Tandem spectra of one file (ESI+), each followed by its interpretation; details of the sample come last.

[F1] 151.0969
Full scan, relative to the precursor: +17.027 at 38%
89.0599	999	C4H9O2+ (C2H6O2 lost)
107.0705	33
109.1023	24
Annotation: [M+H]+ of C6H14O4; a weak lead is Triethylene glycol, OCCOCCOCCO or something close to it. Likely class: Organooxygen compounds. Confidence 0.51. Observed at 2.7 min. Energy setting: 30.
Candidates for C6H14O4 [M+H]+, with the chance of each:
  0.46 Triethylene glycol, OCCOCCOCCO
  0.54 something else

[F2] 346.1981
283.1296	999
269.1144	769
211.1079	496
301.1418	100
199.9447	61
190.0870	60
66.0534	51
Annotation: Ranked ion formulas (unconfirmed): C15H28N3O6+, score 0.73. The first would be C15H27N3O6 as [M+H]+. If C15H28N3O6+: peaks explained: 283.1296 C13H19N2O5+, 269.1144 C12H17N2O5+, 211.1079 C10H15N2O3+, 190.0870 C11H12NO2+. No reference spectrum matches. Observed at 2.7 min. Energy setting: 30.

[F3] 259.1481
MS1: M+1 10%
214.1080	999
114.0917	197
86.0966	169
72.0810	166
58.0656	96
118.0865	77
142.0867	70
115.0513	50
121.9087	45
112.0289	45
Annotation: Low-mass fragments fit 142.0867 C7H12NO2+, 118.0865 C5H12NO2+, 114.0917 C6H12NO+, 86.0966 C5H12N+, 72.0810 C4H10N+, 58.0656 C3H8N+. Commonly read as 86.0966 (leucine or isoleucine immonium), though other structures fit. No confident formula. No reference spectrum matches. Observed at 2.8 min. Energy setting: 30.

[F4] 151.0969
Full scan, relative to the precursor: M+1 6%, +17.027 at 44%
89.0599	999	C4H9O2+ (C2H6O2 lost)
109.0654	29
Annotation: [M+H]+ of C6H14O4; a weak lead is Triethylene glycol, OCCOCCOCCO or something close to it. Likely class: Organooxygen compounds. Confidence 0.51. Observed at 2.8 min. Energy setting: 30.
Candidates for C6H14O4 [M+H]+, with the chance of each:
  0.46 Triethylene glycol, OCCOCCOCCO
  0.54 something else

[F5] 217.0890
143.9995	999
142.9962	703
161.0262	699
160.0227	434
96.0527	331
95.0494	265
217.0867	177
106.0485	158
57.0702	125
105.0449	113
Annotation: Reads as magnesium adduct ion (MgC4H16N3O4Na+). Confidence 0.55. Observed at 2.7 min. Energy setting: 30.

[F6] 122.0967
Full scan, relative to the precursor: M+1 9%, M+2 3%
122.0966	999	C8H12N+ precursor
79.0544	13	C6H7+ (C2H5N lost)
81.0702	9	C6H9+ (C2H3N lost)
Annotation: Ion formula C8H12N+; adduct and structure open. This scan alone may not settle the call. Confidence 0.98. Observed at 2.6 min. Energy setting: 30.

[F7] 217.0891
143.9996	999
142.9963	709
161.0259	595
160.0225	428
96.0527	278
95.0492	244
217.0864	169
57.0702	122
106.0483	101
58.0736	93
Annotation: Reads as magnesium adduct ion (MgC4H16N3O4Na+). Confidence 0.55. Observed at 2.6 min. Energy setting: 30.

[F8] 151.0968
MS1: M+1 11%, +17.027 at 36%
89.0599	999	C4H9O2+ (C2H6O2 lost)
81.0530	39
151.0962	38	C6H15O4+ precursor
80.0497	36
107.0705	27
109.0651	26
Annotation: Likely Triethylene glycol, OCCOCCOCCO (C6H14O4, [M+H]+). Confidence 0.77. Observed at 2.6 min. Energy setting: 30.
Candidates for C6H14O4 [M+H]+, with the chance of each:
  0.77 Triethylene glycol, OCCOCCOCCO
  0.23 something else

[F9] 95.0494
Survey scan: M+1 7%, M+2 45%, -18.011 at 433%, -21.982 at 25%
95.0491	999	C6H7O+ precursor
67.0543	216	C5H7+ (CO lost)
79.9174	94
Annotation: Ion formula C6H7O+; adduct and structure open. This scan alone may not settle the call. Confidence 0.95. Observed at 2.7 min. Energy setting: 30.

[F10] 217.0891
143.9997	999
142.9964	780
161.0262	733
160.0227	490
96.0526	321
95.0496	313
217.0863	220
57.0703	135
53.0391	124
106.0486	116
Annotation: Reads as magnesium adduct ion (MgC4H16N3O4Na+). Confidence 0.55. Observed at 2.7 min. Energy setting: 30.

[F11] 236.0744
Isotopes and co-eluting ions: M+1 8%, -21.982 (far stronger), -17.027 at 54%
219.0488	999	C12H11O2S+ (NH3 lost)
190.0857	249
218.0822	156
141.0007	155	C6H5O2S+ (C6H9N lost)
200.1492	145
98.0990	80
Annotation: Tentative composition C12H14NO2S+. This scan alone may not settle the call. Confidence 0.86. Observed at 2.8 min. Energy setting: 30.

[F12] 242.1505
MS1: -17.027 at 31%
197.1290	999	C10H17N2O2+ (CH3NO lost)
86.0965	711	C5H12N+
84.0444	278	C4H6NO+
225.1238	275	C11H17N2O3+ (NH3 lost)
242.1541	74
200.1359	53
224.0923	46
113.0716	39
141.0669	36
196.0976	35
Annotation: [M+H]+ of C11H19N3O3; a weak lead is CC(C)CC1NC(=O)C(CCC(N)=O)NC1=O or something close to it. Likely class: Carboxylic acids and derivatives. Confidence 0.62. Observed at 2.7 min. Energy setting: 30.
Candidates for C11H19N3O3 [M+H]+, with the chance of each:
  0.62 CC(C)CC1NC(=O)C(CCC(N)=O)NC1=O
  0.03 3-(5-butan-2-yl-3,6-dioxopiperazin-2-yl)propanamide, CCC(C)C1NC(=O)C(CCC(N)=O)NC1=O (in silico)
  0.35 something else

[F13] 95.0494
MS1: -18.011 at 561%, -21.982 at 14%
95.0495	999	C6H7O+ precursor
67.0546	267	C5H7+ (CO lost)
63.0934	121
Annotation: Ion formula C6H7O+; adduct and structure open. This scan alone may not settle the call. Confidence 0.97. Observed at 2.8 min. Energy setting: 30.

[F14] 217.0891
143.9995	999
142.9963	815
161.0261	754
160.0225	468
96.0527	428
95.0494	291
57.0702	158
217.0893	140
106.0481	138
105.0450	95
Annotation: Reads as magnesium adduct ion (MgC4H16N3O4Na+). Confidence 0.55. Observed at 2.8 min. Energy setting: 30.

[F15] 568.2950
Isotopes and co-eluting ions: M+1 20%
568.2966	999	C29H46NO8S+ precursor
508.2728	849	C27H42NO6S+ (C2H4O2 lost)
410.3059	833	C27H40NO2+
253.1949	295	C19H25+
428.3163	237	C27H42NO3+
392.2950	227	C27H38NO+
157.1015	159	C12H13+
461.2380	158	C26H37O5S+
470.3260	134
351.1632	84	C19H27O4S+
Annotation: Ion C29H46NO8S+, likely [M+H]+ of C29H45NO8S; structure open. Likely class: Steroids and steroid derivatives. Confidence 0.86. Observed at 2.6 min. Energy setting: 30.

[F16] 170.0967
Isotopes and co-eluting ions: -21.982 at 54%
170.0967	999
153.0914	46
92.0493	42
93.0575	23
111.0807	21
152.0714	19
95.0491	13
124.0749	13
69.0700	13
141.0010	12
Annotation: Ion formula C12H12N+; adduct and structure open. Observed at 2.7 min. Energy setting: 30.

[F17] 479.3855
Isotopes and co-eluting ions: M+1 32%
416.3164	999	C26H42NO3+ (C2H9NO lost)
341.2838	165
76.0394	163	C2H6NO2+
323.2737	128
451.2015	103
461.8040	75
148.1185	60
Annotation: Ion C28H51N2O4+, likely [M+NH4]+ of C28H47NO4; structure open. Likely class: Steroids and steroid derivatives. Confidence 0.81. Observed at 2.6 min. Energy setting: 30.
Candidates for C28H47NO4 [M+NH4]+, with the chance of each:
  0.14 gamma-aminobutyrolithocholic acid, CC(CCC(=O)NCCCC(=O)O)C1CCC2C3CCC4CC(O)CCC4(C)C3CCC12C
  0.06 CCOC1CCC2(C)C(CCC3C2CCC2(C)C(C(C)CCC(=O)NCC(=O)O)CCC32)C1 (in silico)
  0.05 Glycolithocholic acid ethyl ester, CCOC(=O)CNC(=O)CCC(C)C1CCC2C3CCC4CC(O)CCC4(C)C3CCC12C
  0.75 something else

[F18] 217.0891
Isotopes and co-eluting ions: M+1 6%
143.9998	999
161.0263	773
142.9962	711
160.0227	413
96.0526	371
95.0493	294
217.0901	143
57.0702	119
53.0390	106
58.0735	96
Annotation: Reads as magnesium adduct ion (MgC4H16N3O4Na+). Confidence 0.55. Observed at 2.6 min. Energy setting: 30.

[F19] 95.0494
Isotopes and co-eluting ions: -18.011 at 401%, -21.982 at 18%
95.0492	999	C6H7O+ precursor
67.0544	364	C5H7+ (CO lost)
55.0547	145
Annotation: Ion formula C6H7O+; adduct and structure open. This scan alone may not settle the call. Confidence 0.93. Observed at 2.8 min. Energy setting: 30.

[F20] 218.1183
218.1181	999	C13H16NO2+ precursor
203.0947	13	C12H13NO2+•
146.0968	11	C10H12N+ (C3H4O2 lost)
95.0495	10	C6H7O+
162.0275	9
143.9992	9
145.0022	8
147.1041	8	C10H13N+•
159.0662	7
71.0937	6
Annotation: Tentative composition C13H16NO2+. Confidence 0.51. Observed at 2.8 min. Energy setting: 30.

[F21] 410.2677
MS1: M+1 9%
155.0108	999	C3H8O5P+
393.2402	201	C19H38O6P+ (NH3 lost)
57.0702	184	C4H9+
239.2371	166	C16H31O+
95.0857	92	C7H11+
71.0856	83	C5H11+
85.1014	83	C6H13+
81.0700	82	C6H9+
304.1836	70
98.9842	67	H4O4P+
Annotation: [M+NH4]+ of C19H37O6P; a weak lead is CPA(16:0/0:0), CCCCCCCCCCCCCCCC(=O)OCC1COP(=O)(O)O1 or something close to it. Likely class: Glycerophospholipids. Confidence 0.70. Observed at 2.6 min. Energy setting: 30.
Candidates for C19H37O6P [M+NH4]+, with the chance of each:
  0.70 CPA(16:0/0:0), CCCCCCCCCCCCCCCC(=O)OCC1COP(=O)(O)O1
  0.30 something else

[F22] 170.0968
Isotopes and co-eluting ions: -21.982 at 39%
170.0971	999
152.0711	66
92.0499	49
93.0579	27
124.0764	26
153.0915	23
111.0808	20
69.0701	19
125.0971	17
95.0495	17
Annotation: Ion formula C12H12N+; adduct and structure open. Observed at 2.7 min. Energy setting: 30.

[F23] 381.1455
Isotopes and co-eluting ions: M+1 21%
177.0551	999	C10H9O3+
145.0288	210	C9H5O2+
Annotation: [M+H]+ of C21H20N2O5; probably COc1cc(C=CC(=O)NC(Cc2c[nH]c3ccccc23)C(=O)O)ccc1O or a near isomer. Confidence 0.83. Observed at 2.6 min. Energy setting: 30.
Candidates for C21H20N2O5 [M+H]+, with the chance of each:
  0.46 COc1cc(C=CC(=O)NC(Cc2c[nH]c3ccccc23)C(=O)O)ccc1O
  0.04 COc1cc(C=CC(=O)OC(=O)C(N)Cc2c[nH]c3ccccc23)ccc1O (in silico)
  0.50 something else

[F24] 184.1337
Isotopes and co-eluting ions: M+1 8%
184.1335	999	C10H18NO2+ precursor
81.0337	114	C5H5O+
95.0494	47	C6H7O+ (C4H11NO lost)
124.0760	31	C7H10NO+ (C3H8O lost)
138.0914	21	C8H12NO+ (C2H6O lost)
104.1068	13	C5H14NO+ (C5H4O lost)
113.1075	11
166.0863	11
125.0795	11
139.1236	9
Annotation: Ion C10H18NO2+, likely [M]+ of C10H18NO2; structure open. Confidence 0.75. Observed at 2.6 min. Energy setting: 30.
Candidates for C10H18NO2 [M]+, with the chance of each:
  0.20 C[N+](C)(C)CCOCc1ccco1 (in silico)
  0.80 something else

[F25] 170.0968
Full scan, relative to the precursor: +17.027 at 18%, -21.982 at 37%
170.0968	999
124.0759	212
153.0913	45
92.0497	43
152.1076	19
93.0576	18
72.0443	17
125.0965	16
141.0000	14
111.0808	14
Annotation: Ion formula C12H12N+; adduct and structure open. Observed at 2.8 min. Energy setting: 30.

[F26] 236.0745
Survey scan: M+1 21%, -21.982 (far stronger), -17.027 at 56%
219.0483	999	C12H11O2S+ (NH3 lost)
141.0012	304	C6H5O2S+ (C6H9N lost)
218.0828	140
190.0874	135	C11H12NO2+ (CH2S lost)
63.0245	72
168.0669	70
194.0809	68
63.9174	57
Annotation: Likely Diphenylsulfone, O=S(=O)(c1ccccc1)c1ccccc1 (C12H10O2S, [M+NH4]+). Confidence 0.88. Observed at 2.6 min. Energy setting: 30.
Candidates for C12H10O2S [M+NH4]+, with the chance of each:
  0.88 Diphenylsulfone, O=S(=O)(c1ccccc1)c1ccccc1
  0.12 something else

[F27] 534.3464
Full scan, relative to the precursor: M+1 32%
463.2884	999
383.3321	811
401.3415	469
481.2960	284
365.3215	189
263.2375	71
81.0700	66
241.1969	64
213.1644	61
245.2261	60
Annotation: Ion C27H52NO7S+, likely [M+NH4]+ of C27H48O7S; structure open. Observed at 2.8 min. Energy setting: 30.

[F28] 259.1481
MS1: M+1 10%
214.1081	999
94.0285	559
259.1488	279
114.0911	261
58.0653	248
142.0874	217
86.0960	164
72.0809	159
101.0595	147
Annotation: Low-mass fragments fit 101.0595 C5H9O2+, 72.0809 C4H10N+, 58.0653 C3H8N+. No confident formula. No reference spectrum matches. Observed at 2.7 min. Energy setting: 30.

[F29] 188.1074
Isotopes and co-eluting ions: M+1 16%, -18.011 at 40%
188.1075	999	C12H14NO+ precursor
107.0729	8	C7H9N+•
81.0333	7	C5H5O+
144.0812	5	C10H10N+ (C2H4O lost)
Annotation: Ion C12H14NO+, likely [M+H]+ of C12H13NO; structure open. Confidence 0.88. Observed at 2.6 min. Energy setting: 30.

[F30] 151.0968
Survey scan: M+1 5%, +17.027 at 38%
89.0600	999	C4H9O2+ (C2H6O2 lost)
151.0969	45	C6H15O4+ precursor
81.0532	34
80.0497	32
133.0868	31
95.0861	25
123.0815	23
Annotation: Likely Triethylene glycol, OCCOCCOCCO (C6H14O4, [M+H]+). Likely class: Organooxygen compounds. Confidence 0.81. Observed at 2.7 min. Energy setting: 30.
Candidates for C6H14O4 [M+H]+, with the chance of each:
  0.81 Triethylene glycol, OCCOCCOCCO
  0.19 something else

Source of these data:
Species: Homo sapiens
Acquired on: Thermo Q Exactive Plus Orbitrap
Study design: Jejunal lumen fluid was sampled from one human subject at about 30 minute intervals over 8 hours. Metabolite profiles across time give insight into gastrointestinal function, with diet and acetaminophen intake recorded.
Time: time point 10
Material: jejunum lumen supernatant
Method: HILIC, positive mode
Sample: factor: Time point 10
Data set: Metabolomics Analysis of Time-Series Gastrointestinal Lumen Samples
